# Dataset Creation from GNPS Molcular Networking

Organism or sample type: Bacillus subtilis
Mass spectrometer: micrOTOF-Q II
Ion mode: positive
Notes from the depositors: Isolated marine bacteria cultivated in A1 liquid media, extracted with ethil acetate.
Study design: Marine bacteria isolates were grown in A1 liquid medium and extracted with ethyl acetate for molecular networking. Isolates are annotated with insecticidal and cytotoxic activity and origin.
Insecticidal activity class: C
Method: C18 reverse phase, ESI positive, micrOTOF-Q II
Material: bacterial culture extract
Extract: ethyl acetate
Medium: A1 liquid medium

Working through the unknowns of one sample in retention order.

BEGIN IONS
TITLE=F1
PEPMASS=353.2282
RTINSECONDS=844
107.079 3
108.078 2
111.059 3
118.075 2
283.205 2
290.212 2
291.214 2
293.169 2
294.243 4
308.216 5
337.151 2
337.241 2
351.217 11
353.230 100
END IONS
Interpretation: Ion formula C18H34NaO5+; adduct and structure open. Another ion of the same compound would help confirm this.

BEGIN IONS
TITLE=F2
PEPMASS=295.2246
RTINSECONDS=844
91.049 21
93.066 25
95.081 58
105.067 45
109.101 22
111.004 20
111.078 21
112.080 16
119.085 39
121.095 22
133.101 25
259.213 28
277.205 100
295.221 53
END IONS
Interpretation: No confident match or formula.

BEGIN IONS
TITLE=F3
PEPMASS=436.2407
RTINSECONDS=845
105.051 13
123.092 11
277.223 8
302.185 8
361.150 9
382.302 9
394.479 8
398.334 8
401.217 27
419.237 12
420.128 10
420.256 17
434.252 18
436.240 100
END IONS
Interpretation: Low-mass fragments fit 123.092 C7H11N2+.

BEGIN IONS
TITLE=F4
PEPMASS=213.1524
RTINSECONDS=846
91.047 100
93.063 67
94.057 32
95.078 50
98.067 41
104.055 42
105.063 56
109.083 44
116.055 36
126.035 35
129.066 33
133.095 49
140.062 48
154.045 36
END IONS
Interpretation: No annotation.

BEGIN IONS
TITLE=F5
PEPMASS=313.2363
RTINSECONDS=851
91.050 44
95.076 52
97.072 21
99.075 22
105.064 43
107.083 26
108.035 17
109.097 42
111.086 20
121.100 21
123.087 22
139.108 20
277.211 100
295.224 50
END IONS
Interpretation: Best ion formula, uncertain: C18H33O4+. May be an in-source fragment. Some main peaks are unassigned, so the spectrum may be mixed.

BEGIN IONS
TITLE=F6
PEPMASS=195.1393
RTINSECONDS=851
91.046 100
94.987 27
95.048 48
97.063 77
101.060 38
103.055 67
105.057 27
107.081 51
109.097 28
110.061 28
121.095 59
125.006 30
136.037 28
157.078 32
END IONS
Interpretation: No annotation.

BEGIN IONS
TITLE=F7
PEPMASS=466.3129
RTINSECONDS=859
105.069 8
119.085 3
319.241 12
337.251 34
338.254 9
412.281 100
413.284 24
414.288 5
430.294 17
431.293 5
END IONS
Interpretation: Tentatively glycocholic acid, CC(CCC(=O)NCC(=O)O)C1CCC2C3C(O)CC4CC(O)CCC4(C)C3CC(O)C12C (C26H43NO6, [M+H]+). Class: Steroids and steroid derivatives.
Fragment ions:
  105.069 C8H9+
  319.241 C24H31+
  337.251 C24H33O+
  412.281 C26H38NO3+ (loss of 3 H2O)
  430.294 C26H40NO4+ (loss of 2 H2O)
Candidates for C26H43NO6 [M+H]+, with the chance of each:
  glycocholic acid, CC(CCC(=O)NCC(=O)O)C1CCC2C3C(O)CC4CC(O)CCC4(C)C3CC(O)C12C, p=0.58
  CC(CCC(=O)NCC(=O)O)C1CCC2C3(O)CCC4CC(O)CCC4(C)C3CC(O)C12C, p=0.12
  other, p=0.30

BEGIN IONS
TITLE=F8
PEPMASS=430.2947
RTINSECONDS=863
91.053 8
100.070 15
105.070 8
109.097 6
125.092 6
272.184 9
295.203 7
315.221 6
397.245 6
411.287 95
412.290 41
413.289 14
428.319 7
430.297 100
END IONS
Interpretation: Ion formula C24H41NNaO4+; adduct and structure open. Another ion of the same compound would help confirm this.

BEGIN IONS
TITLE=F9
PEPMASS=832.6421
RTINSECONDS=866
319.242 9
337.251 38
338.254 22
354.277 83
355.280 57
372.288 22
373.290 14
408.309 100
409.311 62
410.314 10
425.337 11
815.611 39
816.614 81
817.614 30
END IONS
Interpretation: Best ion formula, uncertain: C48H86N3O8+. Another ion of the same compound would help confirm this.
Fragment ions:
  319.242 C24H31+
  337.251 C24H33O+
  355.280 C21H39O4+
  815.611 C48H83N2O8+ (loss of NH3)

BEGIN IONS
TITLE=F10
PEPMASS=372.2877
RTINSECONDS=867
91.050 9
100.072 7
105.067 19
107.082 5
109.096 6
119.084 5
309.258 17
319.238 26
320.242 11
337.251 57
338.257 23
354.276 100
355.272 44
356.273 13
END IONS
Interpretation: Ion formula C24H38NO2+; adduct and structure open. Class: Steroids and steroid derivatives. A better scan would help confirm this.
Fragment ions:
  119.084 C9H11+
  309.258 C23H33+ (loss of CH5NO2)
  319.238 C24H31+ (loss of 2 H2O + NH3)
  337.251 C24H33O+ (loss of H2O + NH3)
  354.276 C24H36NO+ (loss of H2O)
Candidates, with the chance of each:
  CC(CCC(N)=O)C1CCC2C3C(O)CC4CC(O)CCC4(C)C3CC(O)C12C as [M+H-2H2O]+, p=0.19
  CC(CCC(N)=O)C1CCC2=C3CCC4CC(O)CCC4(C)C3CC(O)C21C as [M+H-H2O]+, p=0.16
  CC(CCC(N)=O)C1CCC2C3C(=O)CC4CC(O)CCC4(C)C3CCC12C as [M+H-H2O]+, p=0.05
  other, p=0.60

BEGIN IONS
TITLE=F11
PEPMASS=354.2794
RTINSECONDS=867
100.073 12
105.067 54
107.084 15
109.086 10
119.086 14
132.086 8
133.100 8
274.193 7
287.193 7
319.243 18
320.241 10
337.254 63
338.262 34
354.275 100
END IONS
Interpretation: Best ion formula, uncertain: C24H36NO+.
Fragment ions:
  107.084 C8H11+
  119.086 C9H11+
  133.100 C10H13+
  319.243 C24H31+ (loss of H2O + NH3)
  337.254 C24H33O+ (loss of NH3)
  354.275 C24H36NO+ precursor

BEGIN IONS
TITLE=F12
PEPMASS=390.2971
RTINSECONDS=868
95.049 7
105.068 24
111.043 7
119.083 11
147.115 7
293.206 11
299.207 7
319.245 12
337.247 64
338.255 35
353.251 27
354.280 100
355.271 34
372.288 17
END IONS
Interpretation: Best ion formula, uncertain: C24H40NO3+. Some main peaks are unassigned, so the spectrum may be mixed.

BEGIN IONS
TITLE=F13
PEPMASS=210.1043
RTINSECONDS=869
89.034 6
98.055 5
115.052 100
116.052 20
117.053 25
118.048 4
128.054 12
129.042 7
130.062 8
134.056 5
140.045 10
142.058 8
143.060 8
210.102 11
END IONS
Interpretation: Best ion formula, uncertain: C13H12N3+. This spectrum alone may not be enough to confirm it.
Fragment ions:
  115.052 C9H7+ (loss of C4H5N3)
  129.042 C8H5N2+ (loss of C5H7N)
  143.060 C9H7N2+ (loss of C4H5N)
  210.102 C13H12N3+ precursor

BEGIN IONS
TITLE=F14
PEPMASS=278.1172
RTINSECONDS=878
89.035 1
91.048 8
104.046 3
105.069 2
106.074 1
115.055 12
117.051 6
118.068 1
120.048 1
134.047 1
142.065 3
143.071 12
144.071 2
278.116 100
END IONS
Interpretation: Best ion formula, uncertain: C18H16NO2+.
Fragment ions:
  105.069 C8H9+
  115.055 C9H7+
  142.065 C10H8N+
  278.116 C18H16NO2+ precursor

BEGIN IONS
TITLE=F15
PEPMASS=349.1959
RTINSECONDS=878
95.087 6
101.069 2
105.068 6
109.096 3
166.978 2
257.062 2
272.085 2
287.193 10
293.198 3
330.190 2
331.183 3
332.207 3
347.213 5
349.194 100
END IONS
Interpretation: Mass differences fit H2O to 331.183. Low-mass fragments fit 101.069 C4H9N2O+, 95.087 C7H11+. Tentative formulas, best first: C15H29N2O7+ (37% of fragment height).

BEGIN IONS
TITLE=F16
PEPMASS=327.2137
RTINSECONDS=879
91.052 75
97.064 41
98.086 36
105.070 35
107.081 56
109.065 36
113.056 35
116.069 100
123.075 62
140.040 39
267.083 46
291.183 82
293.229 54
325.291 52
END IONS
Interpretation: Low-mass fragments fit 116.069 C5H10NO2+, 105.070 C8H9+.

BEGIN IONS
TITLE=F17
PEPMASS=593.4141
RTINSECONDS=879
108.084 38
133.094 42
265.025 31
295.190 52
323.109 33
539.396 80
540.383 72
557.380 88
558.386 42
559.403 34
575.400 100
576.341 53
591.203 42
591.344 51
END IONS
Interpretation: Mass differences fit H2O to 575.400.

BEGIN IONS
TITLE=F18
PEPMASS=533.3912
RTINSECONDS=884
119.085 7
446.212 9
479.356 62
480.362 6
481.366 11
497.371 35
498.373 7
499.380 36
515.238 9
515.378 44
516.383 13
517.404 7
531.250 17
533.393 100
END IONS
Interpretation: Mass differences fit H2O to 515.378, 2 H2O to 497.371, 3 H2O to 479.356.

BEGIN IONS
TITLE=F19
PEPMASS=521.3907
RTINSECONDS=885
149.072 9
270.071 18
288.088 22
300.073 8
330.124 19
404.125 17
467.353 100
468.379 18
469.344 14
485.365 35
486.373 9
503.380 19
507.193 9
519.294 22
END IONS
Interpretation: Mass differences fit H2O to 503.380, 2 H2O to 485.365, 3 H2O to 467.353.

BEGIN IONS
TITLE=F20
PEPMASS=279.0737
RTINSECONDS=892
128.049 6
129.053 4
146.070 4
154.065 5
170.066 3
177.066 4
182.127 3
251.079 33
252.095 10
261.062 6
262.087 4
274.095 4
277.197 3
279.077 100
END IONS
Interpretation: Mass differences fit H2O to 261.062, CO to 251.079.

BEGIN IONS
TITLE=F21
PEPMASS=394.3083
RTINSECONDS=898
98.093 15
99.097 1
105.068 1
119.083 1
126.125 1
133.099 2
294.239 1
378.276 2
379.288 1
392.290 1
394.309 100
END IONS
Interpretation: C27H40NO+; most likely C27H39NO as [M+H]+. No structure assigned.

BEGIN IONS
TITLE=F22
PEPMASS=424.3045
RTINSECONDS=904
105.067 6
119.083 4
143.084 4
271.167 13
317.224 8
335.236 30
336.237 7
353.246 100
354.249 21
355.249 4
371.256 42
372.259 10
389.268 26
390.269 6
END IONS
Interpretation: [M+NH4]+ of C24H38O5; probably 7-Ketodeoxycholic acid, CC(CCC(=O)O)C1CCC2C3C(=O)CC4CC(O)CCC4(C)C3CC(O)C12C or a near isomer. Class: Steroids and steroid derivatives.
Fragment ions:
  143.084 C11H11+
  335.236 C24H31O+ (loss of H11NO4)
  353.246 C24H33O2+ (loss of H9NO3)
  371.256 C24H35O3+ (loss of 2 H2O + NH3)
  389.268 C24H37O4+ (loss of H2O + NH3)
Candidates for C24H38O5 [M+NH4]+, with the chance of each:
  7-Ketodeoxycholic acid, CC(CCC(=O)O)C1CCC2C3C(=O)CC4CC(O)CCC4(C)C3CC(O)C12C, p=0.47
  other, p=0.53

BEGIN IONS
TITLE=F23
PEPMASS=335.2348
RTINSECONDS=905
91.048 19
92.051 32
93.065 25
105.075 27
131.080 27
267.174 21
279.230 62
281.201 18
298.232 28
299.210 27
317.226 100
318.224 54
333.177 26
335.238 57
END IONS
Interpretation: Mass differences fit 2 H2O to 299.210, 3 H2O to 281.201. Low-mass fragments fit 131.080 C5H11N2O2+.

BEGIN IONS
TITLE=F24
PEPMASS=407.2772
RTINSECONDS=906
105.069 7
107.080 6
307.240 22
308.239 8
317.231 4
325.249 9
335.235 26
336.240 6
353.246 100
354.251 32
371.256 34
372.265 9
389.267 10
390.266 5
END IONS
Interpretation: Tentatively 3-alpha-7-beta-12-keto, CC(CCC(=O)O)C1CCC2C3C(O)CC4CC(O)CCC4(C)C3CC(=O)C12C (C24H38O5, [M+H]+). Class: Steroids and steroid derivatives.
Fragment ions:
  105.069 C8H9+
  307.240 C23H31+
  317.231 C17H33O5+ (loss of C7H6)
  325.249 C23H33O+ (loss of CH6O4)
  335.235 C24H31O+ (loss of H8O4)
  353.246 C24H33O2+ (loss of 3 H2O)
  371.256 C24H35O3+ (loss of 2 H2O)
  389.267 C24H37O4+ (loss of H2O)
Candidates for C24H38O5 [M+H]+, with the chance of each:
  3-alpha-7-beta-12-keto, CC(CCC(=O)O)C1CCC2C3C(O)CC4CC(O)CCC4(C)C3CC(=O)C12C, p=0.62
  3alpha,12beta-Dihydroxy-11-oxo-5beta-cholan-24-oic Acid, CC(CCC(=O)O)C1CCC2C3CCC4CC(O)CCC4(C)C3C(=O)C(O)C12C, p=0.04
  3alpha,9alpha-Dihydroxy-11-oxo-5beta-cholan-24-oic Acid, CC(CCC(=O)O)C1CCC2C3CCC4CC(O)CCC4(C)C3(O)C(=O)CC12C, p=0.03
  CC(CCC(=O)O)C1CCC2C3C(O)C(=O)C4CC(O)CCC4(C)C3CCC12C, p=0.03
  other, p=0.28

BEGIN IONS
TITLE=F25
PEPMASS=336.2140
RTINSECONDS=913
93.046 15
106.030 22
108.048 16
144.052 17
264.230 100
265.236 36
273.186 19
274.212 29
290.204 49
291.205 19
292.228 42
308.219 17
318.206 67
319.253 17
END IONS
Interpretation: Mass differences fit CO to 308.219, CH2O2 to 290.204.

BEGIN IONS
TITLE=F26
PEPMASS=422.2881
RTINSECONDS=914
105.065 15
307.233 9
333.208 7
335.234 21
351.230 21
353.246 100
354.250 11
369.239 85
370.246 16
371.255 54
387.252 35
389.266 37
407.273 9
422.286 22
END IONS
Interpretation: C24H40NO5+; most likely C24H36O5 as [M+NH4]+. No structure assigned.

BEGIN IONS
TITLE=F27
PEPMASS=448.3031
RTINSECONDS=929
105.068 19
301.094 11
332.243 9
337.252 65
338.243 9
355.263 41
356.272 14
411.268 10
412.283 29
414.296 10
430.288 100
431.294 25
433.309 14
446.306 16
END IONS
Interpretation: Best ion formula, uncertain: C26H42NO5+.

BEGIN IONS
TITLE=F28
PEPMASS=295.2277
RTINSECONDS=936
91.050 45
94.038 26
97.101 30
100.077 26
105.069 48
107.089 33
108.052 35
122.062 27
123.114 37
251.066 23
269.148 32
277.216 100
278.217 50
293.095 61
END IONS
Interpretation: Ion formula C18H31O3+; adduct and structure open. Some main peaks are unassigned, so the spectrum may be mixed.

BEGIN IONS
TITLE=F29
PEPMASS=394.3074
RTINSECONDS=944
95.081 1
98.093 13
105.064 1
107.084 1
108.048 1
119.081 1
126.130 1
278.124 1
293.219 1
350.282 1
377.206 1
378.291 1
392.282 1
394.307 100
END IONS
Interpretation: Best ion formula, uncertain: C27H40NO+. A better scan would help confirm this.
